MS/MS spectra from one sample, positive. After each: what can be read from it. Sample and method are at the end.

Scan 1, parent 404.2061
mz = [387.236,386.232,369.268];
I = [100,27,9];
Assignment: The ion is C22H30NO6+. This scan alone may not settle the call. Much of the strong signal is not assigned to this ion. Observed at 7.6 min.

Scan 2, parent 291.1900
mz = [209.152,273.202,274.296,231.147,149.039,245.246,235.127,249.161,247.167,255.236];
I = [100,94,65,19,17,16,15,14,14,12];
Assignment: Losses from the precursor: C4H8 to 235.127. Observed at 7.7 min.

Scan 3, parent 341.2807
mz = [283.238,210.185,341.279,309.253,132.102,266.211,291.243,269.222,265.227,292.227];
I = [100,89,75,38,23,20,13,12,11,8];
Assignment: Losses from the precursor: CH4O to 309.253. Candidate ion formulas, none certain: C19H37N2O3+, score 0.15. Observed at 8.9 min.

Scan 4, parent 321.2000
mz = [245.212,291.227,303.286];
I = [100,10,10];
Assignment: Candidate ion formulas, none certain: C14H29N2O6+, score 0.18. Observed at 9.2 min.

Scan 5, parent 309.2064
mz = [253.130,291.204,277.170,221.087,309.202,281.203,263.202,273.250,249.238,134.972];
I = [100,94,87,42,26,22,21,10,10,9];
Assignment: The ion is C18H29O4+. This scan alone may not settle the call. Much of the strong signal is not assigned to this ion. Observed at 9.3 min.

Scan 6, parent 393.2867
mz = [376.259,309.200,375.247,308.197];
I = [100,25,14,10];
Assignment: Best ion formula, uncertain: C21H37N4O3+. (p = 0.60). Observed at 9.5 min.
Fragment ions: 308.197: C16H26N3O3+ (loss of C5H11N) | 376.259: C21H34N3O3+ (loss of NH3)
Possible structures for C21H33N3O3 [M+NH4]+ (probability): 0.25 CC(C)(C)C(=O)Nc1cc(NC(=O)C(C)(C)C)cc(NC(=O)C(C)(C)C)c1 | 0.18 N-[3,5-bis(3-methylbutanoylamino)phenyl]-3-methylbutanamide, CC(C)CC(=O)Nc1cc(NC(=O)CC(C)C)cc(NC(=O)CC(C)C)c1 | 0.57 other

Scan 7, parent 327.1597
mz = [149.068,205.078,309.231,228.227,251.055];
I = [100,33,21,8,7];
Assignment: The ion is C20H23O4+. This scan alone may not settle the call. Much of the strong signal is not assigned to this ion. Observed at 9.7 min.

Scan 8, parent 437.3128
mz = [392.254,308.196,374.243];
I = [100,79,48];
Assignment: Best ion formula, uncertain: C23H41N4O4+. (p = 0.54). Observed at 9.9 min.
Fragment ions: 308.196: C16H26N3O3+ | 374.243: C21H32N3O3+ (loss of C2H9NO) | 392.254: C21H34N3O4+ (loss of C2H7N)

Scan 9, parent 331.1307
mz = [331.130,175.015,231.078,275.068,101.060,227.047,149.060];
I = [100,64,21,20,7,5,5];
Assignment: Best ion formula, uncertain: C15H24O6P+. (p = 0.50). Observed at 10.0 min.
Fragment ions: 101.060: C5H9O2+ | 149.060: C9H9O2+ | 175.015: C6H8O4P+ | 227.047: C10H12O4P+ | 231.078: C10H16O4P+ | 275.068: C11H16O6P+ (loss of C4H8) | 331.130: precursor
Possible structures for C15H23O6P [M+H]+ (probability): 0.15 CCCCOP(=O)(OCC1(CO)COC1)Oc1ccccc1 (in silico) | 0.85 other

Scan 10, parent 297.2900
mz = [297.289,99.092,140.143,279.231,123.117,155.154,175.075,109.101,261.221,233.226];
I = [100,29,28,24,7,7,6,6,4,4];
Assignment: C18H37N2O+; most likely C18H36N2O as [M+H]+. No structure assigned. (p = 0.83). Observed at 10.3 min.
Fragment ions: 99.092: C5H11N2+ | 109.101: C8H13+ | 123.117: C9H15+ | 140.143: C9H18N+ | 155.154: C9H19N2+ | 233.226: C17H29+ (loss of CH8N2O) | 297.289: precursor
Possible structures for C18H36N2O [M+H]+ (probability): 0.16 N-(2,2,6,6-tetramethylpiperidin-4-yl)nonanamide, CCCCCCCCC(=O)NC1CC(C)(C)NC(C)(C)C1 | 0.14 CC1(C)CC(OC2CC(C)(C)NC(C)(C)C2)CC(C)(C)N1 | 0.10 CC1(C)CCCC(C)(C)N1N1C(C)(C)CC(O)CC1(C)C | 0.60 other

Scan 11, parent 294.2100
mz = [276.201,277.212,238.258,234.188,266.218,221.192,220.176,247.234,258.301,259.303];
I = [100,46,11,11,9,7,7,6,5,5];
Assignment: Losses from the precursor: H2O to 276.201, C2H4O2 to 234.188. Observed at 10.4 min.

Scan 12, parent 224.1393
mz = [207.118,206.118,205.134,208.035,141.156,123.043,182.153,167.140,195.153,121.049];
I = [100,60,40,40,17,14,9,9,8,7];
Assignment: The ion is C11H18N3O2+. This scan alone may not settle the call. Much of the strong signal is not assigned to this ion. Observed at 10.5 min.

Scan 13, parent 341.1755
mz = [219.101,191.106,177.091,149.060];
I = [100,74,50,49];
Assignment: [M+H]+ of C21H24O4; a weak lead is 1,5-bis(4-ethoxyphenyl)pentane-1,5-dione, CCOc1ccc(C(=O)CCCC(=O)c2ccc(OCC)cc2)cc1 or something close to it. (p = 0.51). Observed at 11.1 min.
Fragment ions: 149.060: C9H9O2+ | 177.091: C11H13O2+ | 191.106: C12H15O2+ | 219.101: C13H15O3+
Possible structures for C21H24O4 [M+H]+ (probability): 0.31 1,5-bis(4-ethoxyphenyl)pentane-1,5-dione, CCOc1ccc(C(=O)CCCC(=O)c2ccc(OCC)cc2)cc1 | 0.06 1,5-bis(4-hydroxy-3,5-dimethylphenyl)pentane-1,5-dione, Cc1cc(C(=O)CCCC(=O)c2cc(C)c(O)c(C)c2)cc(C)c1O | 0.63 other

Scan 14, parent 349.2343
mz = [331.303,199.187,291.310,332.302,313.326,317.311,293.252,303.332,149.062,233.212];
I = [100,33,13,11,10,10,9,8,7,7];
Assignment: Best ion formula, uncertain: C19H34NaO4+. Another ion of the same compound would help confirm this. Much of the strong signal is not assigned to this ion. Observed at 11.9 min.

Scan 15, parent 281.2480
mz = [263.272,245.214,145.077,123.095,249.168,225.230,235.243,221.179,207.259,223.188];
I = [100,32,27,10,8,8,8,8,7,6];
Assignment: The ion is C18H33O2+. This scan alone may not settle the call. Much of the strong signal is not assigned to this ion. Observed at 12.0 min.

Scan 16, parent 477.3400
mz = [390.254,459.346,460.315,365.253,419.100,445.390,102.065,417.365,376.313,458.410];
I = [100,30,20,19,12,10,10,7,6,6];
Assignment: Losses from the precursor: NH3 to 460.315. Low-mass fragments fit 102.065 C3H8N3O+. Candidate ion formulas, none certain: C26H45N4O4+, score 0.35. Observed at 12.0 min.

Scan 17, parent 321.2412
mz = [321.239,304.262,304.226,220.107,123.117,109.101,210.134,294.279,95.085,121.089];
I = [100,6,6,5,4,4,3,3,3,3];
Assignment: Low-mass fragments fit 123.117 C9H15+, 109.101 C8H13+, 95.085 C7H11+. Observed at 12.1 min.

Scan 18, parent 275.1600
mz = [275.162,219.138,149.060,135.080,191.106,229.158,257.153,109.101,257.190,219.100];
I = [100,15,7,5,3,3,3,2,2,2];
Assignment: Low-mass fragments fit 109.101 C8H13+. Observed at 12.1 min.

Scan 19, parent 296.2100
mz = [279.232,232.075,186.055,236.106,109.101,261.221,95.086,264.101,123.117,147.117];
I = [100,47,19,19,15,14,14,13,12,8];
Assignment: Low-mass fragments fit 147.117 C11H15+, 123.117 C9H15+, 109.101 C8H13+, 95.086 C7H11+. Observed at 12.1 min.

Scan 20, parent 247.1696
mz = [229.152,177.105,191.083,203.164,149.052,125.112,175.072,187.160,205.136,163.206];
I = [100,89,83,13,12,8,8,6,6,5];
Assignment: The ion is C16H23O2+. This scan alone may not settle the call. Much of the strong signal is not assigned to this ion. Observed at 12.2 min.

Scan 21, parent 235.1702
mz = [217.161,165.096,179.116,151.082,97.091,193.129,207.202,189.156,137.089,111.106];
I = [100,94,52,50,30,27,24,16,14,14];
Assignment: The ion is C15H23O2+. This scan alone may not settle the call. Much of the strong signal is not assigned to this ion. Observed at 12.3 min.

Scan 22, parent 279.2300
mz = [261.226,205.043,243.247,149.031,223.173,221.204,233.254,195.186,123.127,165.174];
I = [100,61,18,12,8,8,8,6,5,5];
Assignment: The ion is C18H31O2+. This scan alone may not settle the call. Much of the strong signal is not assigned to this ion. Observed at 12.4 min.

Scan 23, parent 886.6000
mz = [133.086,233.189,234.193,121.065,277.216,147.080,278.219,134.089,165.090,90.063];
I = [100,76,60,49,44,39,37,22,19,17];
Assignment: Best ion formula, uncertain: C44H86NO16+. What was isolated is the M+2 isotope of that ion. (p = 0.60). Observed at 12.5 min.

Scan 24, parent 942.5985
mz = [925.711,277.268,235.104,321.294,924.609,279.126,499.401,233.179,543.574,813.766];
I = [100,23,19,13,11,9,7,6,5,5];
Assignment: The ion is C46H88NO18+. This scan alone may not settle the call. Much of the strong signal is not assigned to this ion. Observed at 13.9 min.

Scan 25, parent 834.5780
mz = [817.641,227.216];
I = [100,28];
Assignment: Best ion formula, uncertain: C40H84NO16+. This scan alone may not settle the call. Much of the strong signal is not assigned to this ion. Observed at 14.2 min.

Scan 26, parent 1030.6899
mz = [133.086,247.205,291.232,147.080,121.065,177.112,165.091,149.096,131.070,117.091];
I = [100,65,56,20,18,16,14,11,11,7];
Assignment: Best ion formula, uncertain: C51H100NO19+. (p = 0.61). Observed at 14.4 min.
Fragment ions: 117.091: C6H13O2+ | 121.065: C8H9O+ | 131.070: C6H11O3+ | 133.086: C6H13O3+ | 147.080: C10H11O+ | 149.096: C10H13O+ | 165.091: C10H13O2+ | 177.112: C8H17O4+ | 247.205: C17H27O+ | 291.232: C19H31O2+
Possible structures for C51H96O19 [M+NH4]+ (probability): 0.42 CCCCCCCCCc1ccc(OCCOCCOCCOCCOCCOCCOCCOCCOCCOCCOCCOCCOCCOCCOCCOCCOCCOCCO)cc1 | 0.58 other

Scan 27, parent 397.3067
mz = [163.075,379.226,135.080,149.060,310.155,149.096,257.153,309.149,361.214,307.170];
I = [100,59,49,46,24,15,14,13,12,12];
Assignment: Unassigned. Observed at 15.0 min.

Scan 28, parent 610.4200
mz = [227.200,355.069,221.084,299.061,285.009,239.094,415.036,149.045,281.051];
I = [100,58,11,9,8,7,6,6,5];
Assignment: Likely siloxane background ion. (p = 0.95). Observed at 15.0 min.

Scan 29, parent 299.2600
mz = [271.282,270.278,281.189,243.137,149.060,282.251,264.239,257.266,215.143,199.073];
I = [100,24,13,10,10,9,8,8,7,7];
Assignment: Best ion formula, uncertain: C18H35O3+. This scan alone may not settle the call. Observed at 15.1 min.

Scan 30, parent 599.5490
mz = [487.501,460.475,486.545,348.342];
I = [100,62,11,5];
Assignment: C35H67N8+; most likely C35H66N8 as [M+H]+. No structure assigned. This scan alone may not settle the call. (p = 0.79). Observed at 15.5 min.
Possible structures for C35H66N8 [M+H]+ (probability): 0.20 CC(C)(C)CC(C)(C)Nc1nc2nc(n1)N(C1CC(C)(C)NC(C)(C)C1)CCCCCCN2C1CC(C)(C)NC(C)(C)C1 | 0.05 Cc1nc(NC2CCCCC2)nc(N(CCCCCCN(C)C2CC(C)(C)NC(C)(C)C2)C2CC(C)(C)NC(C)(C)C2)n1 | 0.75 other

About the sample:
Source: Homo sapiens
Mass spectrometer: LTQ Orbitrap Velos
Method: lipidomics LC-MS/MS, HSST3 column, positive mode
Time: 24 h
Material: primary lung fibroblasts
Treatment: mock infection (control)
Title: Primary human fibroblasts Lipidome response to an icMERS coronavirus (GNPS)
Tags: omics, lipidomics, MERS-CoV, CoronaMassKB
